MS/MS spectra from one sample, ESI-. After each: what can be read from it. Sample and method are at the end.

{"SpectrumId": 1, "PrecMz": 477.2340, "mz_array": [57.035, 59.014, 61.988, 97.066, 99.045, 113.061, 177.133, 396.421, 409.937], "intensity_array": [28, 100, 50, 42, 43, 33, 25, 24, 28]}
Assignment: Best ion formula, uncertain: C22H37O11-. Estimated probability 0.86. tR 375 s. Energy setting: 30.
Fragment ions: m/z 57.035 C3H5O-; m/z 59.014 C2H3O2-; m/z 97.066 C6H9O-; m/z 99.045 C5H7O2-; m/z 113.061 C6H9O2-

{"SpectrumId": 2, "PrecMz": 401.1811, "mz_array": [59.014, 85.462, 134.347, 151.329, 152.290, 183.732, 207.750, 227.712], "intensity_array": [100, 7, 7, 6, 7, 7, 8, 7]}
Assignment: Best ion formula, uncertain: C19H29O9-. A better scan would help confirm this. Estimated probability 0.89. The spectrum may be mixed. tR 374 s. Energy setting: 30.
Fragment ions: m/z 59.014 C2H3O2-

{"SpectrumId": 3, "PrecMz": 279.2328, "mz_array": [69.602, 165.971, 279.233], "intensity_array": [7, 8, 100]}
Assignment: Best ion formula, uncertain: C18H31O2-. Possibly formed in the source. tR 375 s. Energy setting: 30.

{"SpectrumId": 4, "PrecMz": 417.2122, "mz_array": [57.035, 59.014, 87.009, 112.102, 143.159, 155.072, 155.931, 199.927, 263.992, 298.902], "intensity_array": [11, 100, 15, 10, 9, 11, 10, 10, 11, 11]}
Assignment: Composition C20H33O9-; not identified further. A better scan would help confirm this. Estimated probability 0.94. tR 375 s. Energy setting: 30.
Fragment ions: m/z 57.035 C3H5O-; m/z 59.014 C2H3O2-; m/z 87.009 C3H3O3-

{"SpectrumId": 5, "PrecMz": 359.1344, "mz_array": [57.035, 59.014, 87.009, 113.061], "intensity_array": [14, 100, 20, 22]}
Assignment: Best ion formula, uncertain: C16H23O9-. Estimated probability 0.83. The spectrum may be mixed. tR 374 s. Energy setting: 30.
Fragment ions: m/z 57.035 C3H5O-; m/z 59.014 C2H3O2-; m/z 87.009 C3H3O3-; m/z 113.061 C6H9O2-

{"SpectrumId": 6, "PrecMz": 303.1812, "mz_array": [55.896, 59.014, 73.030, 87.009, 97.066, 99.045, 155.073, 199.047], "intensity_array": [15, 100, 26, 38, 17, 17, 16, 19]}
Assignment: Best ion formula, uncertain: C15H27O6-. Estimated probability 0.71. The spectrum may be mixed. tR 375 s. Energy setting: 30.
Fragment ions: m/z 59.014 C2H3O2-; m/z 73.030 C3H5O2-; m/z 87.009 C3H3O3-; m/z 97.066 C6H9O-; m/z 99.045 C5H7O2-

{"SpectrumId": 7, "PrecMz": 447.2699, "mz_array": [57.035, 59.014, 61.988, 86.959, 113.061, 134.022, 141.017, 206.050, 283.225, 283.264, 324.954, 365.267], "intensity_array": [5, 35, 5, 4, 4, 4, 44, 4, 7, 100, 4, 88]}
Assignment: No formula scored well. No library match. tR 374 s. Energy setting: 30.

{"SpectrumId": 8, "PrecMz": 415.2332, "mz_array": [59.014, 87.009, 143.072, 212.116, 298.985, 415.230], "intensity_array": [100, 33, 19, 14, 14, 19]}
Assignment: Likely formula C20H34O6 ([M+HCOO]-, ion C21H35O8-). Estimated probability 0.74. The spectrum may be mixed. tR 375 s. Energy setting: 30.
Fragment ions: m/z 59.014 C2H3O2-; m/z 87.009 C3H3O3-; m/z 143.072 C7H11O3-; m/z 415.230 C21H35O8- precursor
Candidates for C20H34O6 [M+HCOO]-, with the chance of each: Platenolide II, CCC1CC(C)C(O)C=CC=CCC(C)OC(=O)CC(O)C(OC)C1O: 0.26; not listed: 0.74

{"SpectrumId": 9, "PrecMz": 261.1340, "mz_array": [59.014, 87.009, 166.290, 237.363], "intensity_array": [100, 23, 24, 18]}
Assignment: Likely formula C12H22O6 ([M-H]-, ion C12H21O6-). Estimated probability 0.85. The spectrum may be mixed. tR 374 s. Energy setting: 30.
Fragment ions: m/z 59.014 C2H3O2-; m/z 87.009 C3H3O3-

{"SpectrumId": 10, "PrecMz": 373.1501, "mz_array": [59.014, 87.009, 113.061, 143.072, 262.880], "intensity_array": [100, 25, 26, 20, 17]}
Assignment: Best ion formula, uncertain: C17H25O9-. Estimated probability 0.53. The spectrum may be mixed. tR 374 s. Energy setting: 30.
Fragment ions: m/z 59.014 C2H3O2-; m/z 87.009 C3H3O3-; m/z 113.061 C6H9O2-; m/z 143.072 C7H11O3-

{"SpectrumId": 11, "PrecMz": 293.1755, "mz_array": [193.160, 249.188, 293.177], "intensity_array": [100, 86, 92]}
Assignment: Likely formula C17H26O4 ([M-H]-, ion C17H25O4-). A better scan would help confirm this. Estimated probability 0.78. tR 376 s. Energy setting: 30.
Fragment ions: m/z 193.160 C13H21O-; m/z 293.177 C17H25O4- precursor

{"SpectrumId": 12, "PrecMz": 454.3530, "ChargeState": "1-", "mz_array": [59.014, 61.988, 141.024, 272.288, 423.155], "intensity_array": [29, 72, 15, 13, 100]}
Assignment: Best ion formula, uncertain: C26H48NO5-. A better scan would help confirm this. Much of the strong signal is not assigned to this ion. The spectrum may be mixed. tR 375 s. Energy setting: 30.

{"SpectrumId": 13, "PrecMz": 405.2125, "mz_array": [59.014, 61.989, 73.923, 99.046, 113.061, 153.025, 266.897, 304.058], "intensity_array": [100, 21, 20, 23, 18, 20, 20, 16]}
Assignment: Best ion formula, uncertain: C19H33O9-. Estimated probability 0.56. The spectrum may be mixed. tR 375 s. Energy setting: 30.
Fragment ions: m/z 59.014 C2H3O2-; m/z 99.046 C5H7O2-; m/z 113.061 C6H9O2-

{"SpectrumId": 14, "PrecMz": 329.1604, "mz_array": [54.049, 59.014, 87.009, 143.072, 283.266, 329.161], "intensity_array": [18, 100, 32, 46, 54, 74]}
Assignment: Best ion formula, uncertain: C16H25O7-. A better scan would help confirm this. Estimated probability 0.88. tR 374 s. Energy setting: 30.
Fragment ions: m/z 59.014 C2H3O2-; m/z 87.009 C3H3O3-; m/z 143.072 C7H11O3-; m/z 329.161 C16H25O7- precursor

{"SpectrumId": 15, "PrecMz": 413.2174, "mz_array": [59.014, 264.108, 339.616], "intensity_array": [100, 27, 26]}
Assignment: Likely formula C20H32O6 ([M+HCOO]-, ion C21H33O8-). A better scan would help confirm this. Estimated probability 0.70. The spectrum may be mixed. tR 375 s. Energy setting: 30.
Fragment ions: m/z 59.014 C2H3O2-
Candidates for C20H32O6 [M+HCOO]-, with the chance of each: Platenolide A, CCC1CC(C)C(=O)C=CC=CCC(C)OC(=O)CC(O)C(OC)C1O: 0.21; not listed: 0.79

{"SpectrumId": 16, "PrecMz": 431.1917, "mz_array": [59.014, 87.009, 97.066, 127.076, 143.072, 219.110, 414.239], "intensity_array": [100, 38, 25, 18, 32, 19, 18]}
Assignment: Best ion formula, uncertain: C20H31O10-. Estimated probability 0.69. The spectrum may be mixed. tR 375 s. Energy setting: 30.
Fragment ions: m/z 59.014 C2H3O2-; m/z 87.009 C3H3O3-; m/z 97.066 C6H9O-; m/z 127.076 C7H11O2-; m/z 143.072 C7H11O3-

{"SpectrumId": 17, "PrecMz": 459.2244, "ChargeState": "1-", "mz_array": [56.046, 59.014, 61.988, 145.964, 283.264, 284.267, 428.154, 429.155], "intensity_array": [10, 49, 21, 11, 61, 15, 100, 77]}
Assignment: Best ion formula, uncertain: C22H35O10-. A better scan would help confirm this. Much of the strong signal is not assigned to this ion. tR 375 s. Energy setting: 30.

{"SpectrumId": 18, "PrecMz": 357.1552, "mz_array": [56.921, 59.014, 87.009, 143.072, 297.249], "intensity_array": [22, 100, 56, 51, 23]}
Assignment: Best ion formula, uncertain: C17H25O8-. Estimated probability 0.85. The spectrum may be mixed. tR 375 s. Energy setting: 30.
Fragment ions: m/z 59.014 C2H3O2-; m/z 87.009 C3H3O3-; m/z 143.072 C7H11O3-

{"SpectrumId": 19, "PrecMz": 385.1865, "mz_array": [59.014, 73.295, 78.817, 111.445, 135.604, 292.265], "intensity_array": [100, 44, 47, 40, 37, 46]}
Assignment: Best ion formula, uncertain: C19H29O8-. A better scan would help confirm this. Much of the strong signal is not assigned to this ion. The spectrum may be mixed. tR 374 s. Energy setting: 30.

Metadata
Organism: Caenorhabditis elegans
Mass spectrometer: Thermo Orbitrap ID-X Tribrid
Run details: method: negative mode lipidomics, C18; material: whole worms (day 1 adults); genotype: osm-8(dr170) mutant; time: day 1 adult; medium: NGM plates with OP50, 51 mM NaCl; sample source: C.Elegans tissue
Data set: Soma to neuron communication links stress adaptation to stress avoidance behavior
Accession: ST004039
